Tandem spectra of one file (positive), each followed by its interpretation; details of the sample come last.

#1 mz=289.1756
70.065 11% = C4H8N+, 72.081 8% = C4H10N+, 84.081 51% = C5H10N+, 86.097 18% = C5H12N+, 100.076 9% = C5H10NO+ (C8H15NO4 lost), 101.060 34% = C5H9O2+ (C8H16N2O3 lost), 105.070 15% = C8H9+ (C5H16N2O5 lost), 112.076 8% = C6H10NO+ (C7H15NO4 lost), 116.071 9% = C5H10NO2+ (C8H15NO3 lost), 129.102 10% = C6H13N2O+ (C7H12O4 lost), 130.086 34% = C6H12NO2+ (C7H13NO3 lost), 131.082 15% = C5H11N2O2+ (C8H14O3 lost), 132.102 9% = C6H14NO2+ (C7H11NO3 lost), 147.113 11% = C6H15N2O2+ (C7H10O3 lost), 159.077 10% = C6H11N2O3+ (C7H14O2 lost), 165.054 11%, 196.108 17%, 235.061 8%, 253.071 11%, 271.082 16%, 271.110 14%, 289.177 100% = C13H25N2O5+ precursor
Annotation?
Tentative composition C13H25N2O5+. Likely class: Carboxylic acids and derivatives. (p = 0.78). Observed at 0.9 min.
Possible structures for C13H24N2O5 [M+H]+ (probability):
  CC(=O)NCCCCC(NC(=O)OC(C)(C)C)C(=O)O: 7%
  7-[[(1S)-5-amino-1-carboxypentyl]amino]-7-oxoheptanoic acid, NCCCCC(NC(=O)CCCCCC(=O)O)C(=O)O (in silico): 6%
  none of these: 87%

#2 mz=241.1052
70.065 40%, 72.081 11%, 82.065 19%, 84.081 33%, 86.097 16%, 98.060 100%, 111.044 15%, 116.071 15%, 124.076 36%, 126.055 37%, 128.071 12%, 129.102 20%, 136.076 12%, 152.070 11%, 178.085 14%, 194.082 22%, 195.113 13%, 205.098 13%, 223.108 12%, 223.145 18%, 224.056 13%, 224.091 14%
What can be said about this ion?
Small ions: 136.076 C8H10NO+, 124.076 C7H10NO+, 116.071 C5H10NO2+, 98.060 C5H8NO+, 86.097 C5H12N+, 84.081 C5H10N+, 82.065 C5H8N+, 72.081 C4H10N+, 70.065 C4H8N+. Often a marker: 86.097 (leucine or isoleucine immonium), 84.081 (lysine or pipecolate immonium), 70.065 (proline immonium); isomers are possible. Observed at 0.9 min.

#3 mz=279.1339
55.055 25% = C4H7+, 70.065 14% = C4H8N+, 72.081 15% = C4H10N+, 83.049 15% = C5H7O+ (C9H12N2O3 lost), 84.081 18% = C5H10N+ (C9H9NO4 lost), 86.097 18% = C5H12N+ (C9H7NO4 lost), 101.060 38% = C5H9O2+ (C9H10N2O2 lost), 116.071 9% = C5H10NO2+ (C9H9NO2 lost), 120.081 19% = C8H10N+ (C6H9NO4 lost), 136.076 8% = C8H10NO+ (C6H9NO3 lost), 162.091 9% = C10H12NO+ (C4H7NO3 lost), 175.087 11% = C10H11N2O+ (C4H8O3 lost), 177.103 7% = C10H13N2O+ (C4H6O3 lost), 179.082 23% = C9H11N2O2+ (C5H8O2 lost), 180.102 100% = C10H14NO2+ (C4H5NO2 lost), 193.097 8% = C10H13N2O2+ (C4H6O2 lost), 200.070 16% = C12H10NO2+ (C2H9NO2 lost), 214.107 14% = C10H16NO4+ (C4H3N lost), 221.092 10% = C11H13N2O3+ (C3H6O lost), 246.076 12%, 261.124 7% = C14H17N2O3+ (H2O lost), 279.134 97% = C14H19N2O4+ precursor
Annotation?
Tentative composition C14H19N2O4+. Likely class: Carboxylic acids and derivatives. This scan alone may not settle the call. (p = 0.73). Observed at 0.9 min.

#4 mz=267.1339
55.055 14% = C4H7+, 70.065 4% = C4H8N+ (C9H11NO4 lost), 83.049 7% = C5H7O+ (C8H12N2O3 lost), 84.081 6% = C5H10N+ (C8H9NO4 lost), 101.060 23% = C5H9O2+ (C8H10N2O2 lost), 112.087 7%, 120.081 5% = C8H10N+ (C5H9NO4 lost), 125.071 8% = C6H9N2O+ (C7H10O3 lost), 136.075 4% = C8H10NO+ (C5H9NO3 lost), 167.082 84% = C8H11N2O2+ (C5H8O2 lost), 168.085 7%, 193.133 7% = C11H17N2O+ (C2H2O3 lost), 267.134 100% = C13H19N2O4+ precursor
Annotation?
C13H19N2O4+; most likely C13H18N2O4 as [M+H]+. No structure assigned. This scan alone may not settle the call. (p = 0.77). Observed at 0.9 min.

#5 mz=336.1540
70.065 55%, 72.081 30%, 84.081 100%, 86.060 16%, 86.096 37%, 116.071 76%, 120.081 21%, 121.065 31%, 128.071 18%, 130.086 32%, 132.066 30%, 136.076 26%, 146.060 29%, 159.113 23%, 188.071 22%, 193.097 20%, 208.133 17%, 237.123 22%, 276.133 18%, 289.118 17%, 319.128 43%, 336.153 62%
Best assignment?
Ranked ion formulas (unconfirmed): C16H22N3O5+ (100% of fragment height). If right, neutral C16H21N3O5, [M+H]+. Assuming C16H22N3O5+: fragment formulas: 319.128 C16H19N2O5+, 289.118 C15H17N2O4+, 276.133 C14H18N3O3+, 237.123 C12H17N2O3+, 208.133 C12H18NO2+, 193.097 C10H13N2O2+, 188.071 C11H10NO2+, 159.113 C7H15N2O2+, 146.060 C9H8NO+, 136.076 C8H10NO+, 132.066 C5H10NO3+, 130.086 C6H12NO2+, 128.071 C6H10NO2+, 121.065 C8H9O+, 120.081 C8H10N+, 116.071 C5H10NO2+, 86.096 C5H12N+, 86.060 C4H8NO+, 84.081 C5H10N+, 72.081 C4H10N+, 70.065 C4H8N+. Neutral losses: NH3 to 319.128, C2H4O2 to 276.133. Observed at 0.9 min.

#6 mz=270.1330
67.055 3% = C5H7+, 70.065 4% = C4H8N+, 84.081 2% = C5H10N+ (C8H10O5 lost), 85.065 12% = C5H9O+ (C8H11NO4 lost), 101.023 2% = C4H5O3+ (C9H15NO2 lost), 125.047 2%, 127.039 2% = C6H7O3+ (C7H13NO2 lost), 140.071 28% = C7H10NO2+ (C6H10O3 lost), 141.074 2%, 151.039 2% = C8H7O3+ (C5H13NO2 lost), 165.055 6% = C9H9O3+ (C4H11NO2 lost), 179.070 2% = C10H11O3+ (C3H9NO2 lost), 183.065 3% = C9H11O4+ (C4H9NO lost), 193.050 2% = C10H9O4+ (C3H11NO lost), 207.065 3% = C11H11O4+ (C2H9NO lost), 224.128 28% = C12H18NO3+ (CH2O2 lost), 225.075 3% = C11H13O5+ (C2H7N lost), 225.132 4%, 235.060 3%, 251.139 4%, 253.070 3%, 270.133 100% = C13H20NO5+ precursor
What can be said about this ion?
C13H20NO5+; most likely C13H19NO5 as [M+H]+. No structure assigned. This scan alone may not settle the call. (p = 0.73). Observed at 0.9 min.

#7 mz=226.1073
55.055 16% = C4H7+ (C7H9NO4 lost), 70.065 6% = C4H8N+ (C7H8O4 lost), 83.049 7% = C5H7O+ (C6H9NO3 lost), 84.081 6% = C5H10N+ (C6H6O4 lost), 94.065 4% = C6H8N+ (C5H8O4 lost), 101.060 28% = C5H9O2+ (C6H7NO2 lost), 110.060 4% = C6H8NO+ (C5H8O3 lost), 125.071 4%, 126.055 56% = C6H8NO2+ (C5H8O2 lost), 127.058 3%, 136.076 4% = C8H10NO+ (C3H6O3 lost), 137.071 3%, 149.096 3% = C10H13O+ (CH3NO3 lost), 161.107 23%, 162.111 3%, 180.065 7% = C9H10NO3+ (C2H6O lost), 203.022 4%, 207.113 54%, 208.097 3% = C11H14NO3+ (H2O lost), 208.116 9%, 209.131 5%, 226.108 100% = C11H16NO4+ precursor
What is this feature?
C11H16NO4+; most likely C11H15NO4 as [M+H]+. No structure assigned. (p = 0.77). Observed at 1.0 min.
Possible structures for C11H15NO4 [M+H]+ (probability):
  5-(3-hydroxy-2-methyl-4-oxo-1-pyridinyl)pentanoic acid, Cc1c(O)c(=O)ccn1CCCCC(=O)O: 17%
  none of these: 83%

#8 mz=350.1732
70.065 18% = C4H8N+, 72.081 10% = C4H10N+, 84.081 43% = C5H10N+, 86.097 11% = C5H12N+, 102.055 8% = C4H8NO2+, 114.066 5% = C4H8N3O+, 116.071 24% = C5H10NO2+, 120.081 5% = C8H10N+, 123.044 24% = C7H7O2+, 130.086 12% = C6H12NO2+, 136.076 9% = C8H10NO+, 188.071 11% = C11H10NO2+ (C6H14N2O3 lost), 222.103 24% = C14H12N3+ (C3H12O5 lost), 265.085 5%, 269.197 7%, 272.138 9% = C15H18N3O2+ (C2H6O3 lost), 290.150 6% = C15H20N3O3+ (C2H4O2 lost), 295.097 10%, 305.113 6% = C15H17N2O5+ (C2H7N lost), 320.160 7% = C16H22N3O4+ (CH2O lost), 333.144 54% = C17H21N2O5+ (NH3 lost), 350.171 100% = C17H24N3O5+ precursor
Best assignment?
C17H24N3O5+; most likely C17H23N3O5 as [M+H]+. No structure assigned. (p = 0.70). Observed at 1.0 min.

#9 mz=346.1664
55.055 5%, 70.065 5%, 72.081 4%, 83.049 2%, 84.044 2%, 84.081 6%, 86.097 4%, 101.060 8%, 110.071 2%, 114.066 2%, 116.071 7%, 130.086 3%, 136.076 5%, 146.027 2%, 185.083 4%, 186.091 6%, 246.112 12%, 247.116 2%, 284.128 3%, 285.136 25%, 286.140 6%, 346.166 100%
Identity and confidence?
Small ions: 136.076 C8H10NO+, 116.071 C5H10NO2+, 114.066 C4H8N3O+, 101.060 C5H9O2+, 86.097 C5H12N+, 84.081 C5H10N+, 84.044 C4H6NO+, 83.049 C5H7O+, 72.081 C4H10N+, 70.065 C4H8N+, 55.055 C4H7+. Often a marker: 136.076 (tyrosine immonium), 86.097 (leucine or isoleucine immonium), 84.081 (lysine or pipecolate immonium); isomers are possible. Observed at 1.1 min.

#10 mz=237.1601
55.055 2% = C4H7+ (C9H14N2O2 lost), 58.066 2% = C3H8N+ (C10H13NO2 lost), 70.065 2% = C4H8N+ (C9H13NO2 lost), 72.081 3% = C4H10N+ (C9H11NO2 lost), 84.045 2% = C4H6NO+ (C9H15NO lost), 84.081 4% = C5H10N+ (C8H11NO2 lost), 86.096 2% = C5H12N+ (C8H9NO2 lost), 87.044 1% = C4H7O2+ (C9H14N2 lost), 101.060 2% = C5H9O2+ (C8H12N2 lost), 105.070 2% = C8H9+ (C5H12N2O2 lost), 107.049 3% = C7H7O+ (C6H14N2O lost), 114.055 5% = C5H8NO2+ (C8H13N lost), 120.081 3% = C8H10N+ (C5H11NO2 lost), 137.107 14% = C8H13N2+ (C5H8O2 lost), 142.050 11%, 183.066 3%, 190.123 8% = C12H16NO+ (CH5NO lost), 192.065 3%, 192.102 3% = C11H14NO2+ (C2H7N lost), 196.145 5%, 213.922 2%, 237.160 100% = C13H21N2O2+ precursor
Identity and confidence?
Tentative composition C13H21N2O2+. This scan alone may not settle the call. (p = 0.83). Observed at 1.1 min.
Possible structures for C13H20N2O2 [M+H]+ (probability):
  Levodropropizine, OCC(O)CN1CCN(c2ccccc2)CC1: 19%
  none of these: 81%

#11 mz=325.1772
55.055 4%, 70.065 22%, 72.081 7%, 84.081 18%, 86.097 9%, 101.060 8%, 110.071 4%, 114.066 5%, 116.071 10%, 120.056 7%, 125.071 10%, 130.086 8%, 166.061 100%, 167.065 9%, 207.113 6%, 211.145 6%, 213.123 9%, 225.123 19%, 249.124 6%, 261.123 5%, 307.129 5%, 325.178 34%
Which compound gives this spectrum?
Tentative composition C17H21N6O+. Another ion of the same compound would help confirm this. Observed at 1.1 min.

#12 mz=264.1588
55.055 15% = C4H7+, 70.066 33% = C4H8N+ (C11H14O3 lost), 74.060 16% = C3H8NO+ (C12H14O2 lost), 84.081 32% = C5H10N+ (C10H12O3 lost), 86.097 22% = C5H12N+ (C10H10O3 lost), 101.060 25% = C5H9O2+ (C10H13NO lost), 120.081 12% = C8H10N+ (C7H12O3 lost), 122.071 77%, 125.023 14% = C6H5O3+ (C9H17N lost), 132.081 11% = C9H10N+ (C6H12O3 lost), 144.048 21%, 144.081 10% = C10H10N+ (C5H12O3 lost), 160.076 10% = C10H10NO+ (C5H12O2 lost), 162.055 18% = C9H8NO2+ (C6H14O lost), 164.107 51% = C10H14NO+ (C5H8O2 lost), 178.086 11% = C10H12NO2+ (C5H10O lost), 202.085 16%, 219.051 13%, 235.108 13%, 246.076 13%, 247.109 18%, 264.160 100% = C15H22NO3+ precursor
Annotation?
Composition C15H22NO3+; not identified further. (p = 0.93). Observed at 1.2 min.

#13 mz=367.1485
70.065 15% = C4H8N+, 84.081 27% = C5H10N+, 114.055 32% = C5H8NO2+, 130.065 15% = C9H8N+, 142.050 100% = C6H8NO3+, 144.081 41% = C10H10N+, 156.081 41% = C11H10N+, 170.045 18% = C7H8NO4+ (C10H15NO3 lost), 170.060 18% = C11H8NO+ (C6H15NO6 lost), 184.076 23% = C12H10NO+ (C5H13NO6 lost), 188.071 42% = C11H10NO2+ (C6H13NO5 lost), 202.086 28% = C12H12NO2+ (C5H11NO5 lost), 205.098 13% = C11H13N2O2+ (C6H10O5 lost), 229.097 45% = C13H13N2O2+ (C4H10O5 lost), 230.081 59% = C13H12NO3+ (C4H11NO4 lost), 247.108 36% = C13H15N2O3+ (C4H8O4 lost), 258.112 23% = C15H16NO3+ (C2H7NO4 lost), 276.122 13% = C15H18NO4+ (C2H5NO3 lost), 320.160 15%, 332.112 18% = C17H18NO6+ (H2O + NH3 lost), 350.123 14% = C17H20NO7+ (NH3 lost), 367.149 40% = C17H23N2O7+ precursor
Identity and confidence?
C17H23N2O7+; most likely C17H22N2O7 as [M+H]+. No structure assigned. (p = 0.70). Observed at 1.2 min.

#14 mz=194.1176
58.066 15% = C3H8N+ (C8H8O2 lost), 59.050 2% = C3H7O+ (C8H9NO lost), 70.066 4% = C4H8N+ (C7H8O2 lost), 84.081 7% = C5H10N+ (C6H6O2 lost), 89.060 4%, 95.049 2% = C6H7O+ (C5H9NO lost), 105.070 29% = C8H9+ (C3H7NO2 lost), 106.073 3%, 107.049 3% = C7H7O+ (C4H9NO lost), 121.065 2% = C8H9O+ (C3H7NO lost), 135.044 46% = C8H7O2+ (C3H9N lost), 136.047 5%, 138.066 16%, 148.112 6% = C10H14N+ (CH2O2 lost), 149.060 2% = C9H9O2+ (C2H7N lost), 150.055 3% = C8H8NO2+ (C3H8 lost), 194.117 100% = C11H16NO2+ precursor
Annotation?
C11H16NO2+; most likely C11H15NO2 as [M+H]+. No structure assigned. (p = 0.85). Observed at 1.2 min.
Possible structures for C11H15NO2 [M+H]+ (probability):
  3,4-Methylenedioxy-N-methylamphetamine (MDMA), CNC(C)Cc1ccc2c(c1)OCO2: 15%
  none of these: 85%

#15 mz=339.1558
70.065 89% = C4H8N+, 72.081 36% = C4H10N+, 84.045 23% = C4H6NO+, 84.081 100% = C5H10N+, 86.096 33% = C5H12N+, 110.071 33%, 116.071 32% = C5H10NO2+, 120.081 86% = C8H10N+, 127.039 24% = C6H7O3+, 129.066 26% = C5H9N2O2+, 130.086 28% = C6H12NO2+, 136.076 31% = C8H10NO+, 147.076 47% = C5H11N2O3+ (C11H12O3 lost), 152.071 50% = C8H10NO2+ (C8H13NO4 lost), 164.070 51% = C9H10NO2+ (C7H13NO4 lost), 166.086 68% = C9H12NO2+ (C7H11NO4 lost), 175.072 30% = C6H11N2O4+ (C10H12O2 lost), 182.081 38% = C9H12NO3+ (C7H11NO3 lost), 253.118 27% = C12H17N2O4+ (C4H6O2 lost), 294.180 25%, 303.134 23% = C16H19N2O4+ (2 H2O lost), 339.156 74% = C16H23N2O6+ precursor
What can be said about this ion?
Tentative composition C16H23N2O6+. (p = 0.63). Observed at 1.2 min.

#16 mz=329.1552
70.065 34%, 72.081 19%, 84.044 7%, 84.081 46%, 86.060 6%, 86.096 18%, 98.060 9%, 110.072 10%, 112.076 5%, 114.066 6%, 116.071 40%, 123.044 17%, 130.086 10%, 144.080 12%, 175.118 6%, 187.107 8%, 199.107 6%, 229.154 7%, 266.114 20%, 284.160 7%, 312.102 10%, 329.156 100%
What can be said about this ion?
Ranked ion formulas (unconfirmed): C11H25N2O9+ (71% of fragment height). Small ions: 130.086 C6H12NO2+, 123.044 C7H7O2+, 116.071 C5H10NO2+, 114.066 C4H8N3O+, 112.076 C6H10NO+, 86.096 C5H12N+, 86.060 C4H8NO+, 84.081 C5H10N+, 84.044 C4H6NO+, 72.081 C4H10N+, 70.065 C4H8N+. Often a marker: 86.096 (leucine or isoleucine immonium), 84.081 (lysine or pipecolate immonium), 84.044 (glutamate or glutamine fragment); isomers are possible. Observed at 1.2 min.

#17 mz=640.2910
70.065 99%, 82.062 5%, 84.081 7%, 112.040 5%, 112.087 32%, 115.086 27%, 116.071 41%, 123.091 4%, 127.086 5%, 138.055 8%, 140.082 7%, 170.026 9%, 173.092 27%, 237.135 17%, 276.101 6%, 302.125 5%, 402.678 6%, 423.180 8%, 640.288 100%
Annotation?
Small ions: 173.092 C7H13N2O3+, 138.055 C7H8NO2+, 116.071 C5H10NO2+, 115.086 C5H11N2O+, 84.081 C5H10N+, 70.065 C4H8N+. Often a marker: 70.065 (proline immonium); isomers are possible. Observed at 1.3 min.

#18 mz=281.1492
70.065 56% = C4H8N+, 72.081 36% = C4H10N+, 84.081 100% = C5H10N+ (C9H11NO4 lost), 86.097 29% = C5H12N+ (C9H9NO4 lost), 87.044 34% = C4H7O2+ (C10H14N2O2 lost), 97.076 23% = C5H9N2+ (C9H12O4 lost), 101.060 26% = C5H9O2+ (C9H12N2O2 lost), 114.066 39%, 116.070 31% = C5H10NO2+ (C9H11NO2 lost), 130.086 28% = C6H12NO2+ (C8H9NO2 lost), 134.096 47% = C9H12N+ (C5H9NO4 lost), 138.022 34%, 168.113 39%, 183.112 31% = C9H15N2O2+ (C5H6O2 lost), 193.170 25% = C12H21N2+ (C2O4 lost), 197.129 42% = C10H17N2O2+ (C4H4O2 lost), 200.139 26%, 204.066 22% = C11H10NO3+ (C3H11NO lost), 242.150 61%, 246.076 34%, 265.119 22% = C13H17N2O4+ (CH4 lost), 265.154 26%
Best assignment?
C14H21N2O4+; most likely C14H20N2O4 as [M+H]+. No structure assigned. This scan alone may not settle the call. (p = 0.75). Observed at 1.3 min.

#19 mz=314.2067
70.065 10% = C4H8N+, 72.081 7% = C4H10N+, 84.081 17% = C5H10N+, 86.097 7% = C5H12N+, 101.060 9% = C5H9O2+, 114.066 100% = C4H8N3O+, 116.071 8%, 123.044 6% = C7H7O2+ (C8H21N3O2 lost), 130.086 4% = C6H12NO2+ (C9H16N2O2 lost), 166.061 11% = C7H8N3O2+ (C8H20O2 lost), 208.098 4%, 236.091 7%, 251.175 5% = C14H23N2O2+ (CH5NO2 lost), 260.092 4%, 269.186 17% = C14H25N2O3+ (CH3NO lost), 278.103 6%, 297.153 6%, 314.207 40% = C15H28N3O4+ precursor
Annotation?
C15H28N3O4+; most likely C15H27N3O4 as [M+H]+. No structure assigned. (p = 0.78). Observed at 1.3 min.
Possible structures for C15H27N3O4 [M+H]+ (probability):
  Val-Val-Pro, CC(C)C(N)C(=O)NC(C(=O)N1CCCC1C(=O)O)C(C)C: 46%
  none of these: 54%

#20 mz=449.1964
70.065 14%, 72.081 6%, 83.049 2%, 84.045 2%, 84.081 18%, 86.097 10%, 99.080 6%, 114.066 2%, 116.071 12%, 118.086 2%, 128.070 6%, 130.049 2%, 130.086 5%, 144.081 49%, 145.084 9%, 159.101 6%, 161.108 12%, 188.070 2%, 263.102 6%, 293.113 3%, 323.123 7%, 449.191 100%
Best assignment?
Small ions: 161.108 C10H13N2+, 144.081 C10H10N+, 116.071 C5H10NO2+, 86.097 C5H12N+, 84.081 C5H10N+, 72.081 C4H10N+, 70.065 C4H8N+. Often a marker: 86.097 (leucine or isoleucine immonium), 84.081 (lysine or pipecolate immonium), 70.065 (proline immonium); isomers are possible. Observed at 1.3 min.

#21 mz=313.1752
70.065 20% = C4H8N+, 72.081 5% = C4H10N+, 84.081 18% = C5H10N+, 86.097 6% = C5H12N+, 101.060 5% = C5H9O2+, 110.071 6%, 114.066 35%, 116.071 16% = C5H10NO2+ (C10H15NO3 lost), 123.044 6% = C7H7O2+ (C8H18N2O3 lost), 151.050 5% = C7H7N2O2+ (C8H18O3 lost), 167.129 5%, 169.134 11% = C9H17N2O+ (C6H8O4 lost), 197.129 10% = C10H17N2O2+ (C5H8O3 lost), 208.097 9% = C11H14NO3+ (C4H11NO2 lost), 218.081 5% = C12H12NO3+ (C3H13NO2 lost), 235.108 5% = C12H15N2O3+ (C3H10O2 lost), 236.092 20% = C12H14NO4+ (C3H11NO lost), 241.155 6% = C12H21N2O3+ (C3H4O2 lost), 260.092 12%, 266.114 12% = C14H18O5+•, 278.102 11%, 313.176 100% = C15H25N2O5+ precursor
What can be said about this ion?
Tentative composition C15H25N2O5+. Another ion of the same compound would help confirm this. (p = 0.69). Observed at 1.4 min.

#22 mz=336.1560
70.065 37% = C4H8N+, 72.081 15% = C4H10N+, 84.081 45% = C5H10N+, 86.097 24% = C5H12N+, 102.055 14% = C4H8NO2+, 114.066 10% = C4H8N3O+, 116.071 23% = C5H10NO2+, 122.071 17% = C6H8N3+, 123.079 74% = C6H9N3+•, 130.086 14% = C6H12NO2+, 146.060 10% = C9H8NO+ (C7H14N2O4 lost), 206.117 19% = C12H16NO2+ (C4H6N2O3 lost), 208.097 14% = C11H14NO3+ (C5H8N2O2 lost), 218.082 16% = C12H12NO3+ (C4H10N2O2 lost), 246.124 14% = C13H16N3O2+ (C3H6O3 lost), 258.124 37% = C14H16N3O2+ (C2H6O3 lost), 276.134 100% = C14H18N3O3+ (C2H4O2 lost), 277.138 16%, 290.066 12%, 300.134 21% = C16H18N3O3+ (2 H2O lost), 318.144 32% = C16H20N3O4+ (H2O lost), 336.154 54% = C16H22N3O5+ precursor
Best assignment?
Tentative composition C16H22N3O5+. (p = 0.89). Observed at 1.4 min.

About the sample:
Species: Mus musculus
MS platform: Q Exactive
Preparation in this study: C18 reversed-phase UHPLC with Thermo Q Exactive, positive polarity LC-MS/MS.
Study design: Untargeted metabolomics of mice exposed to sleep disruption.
Strain: C57BL/6N
Method: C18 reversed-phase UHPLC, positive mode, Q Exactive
Treatment: sleep disruption (group not specified)
Data set: ONR MouseStudy
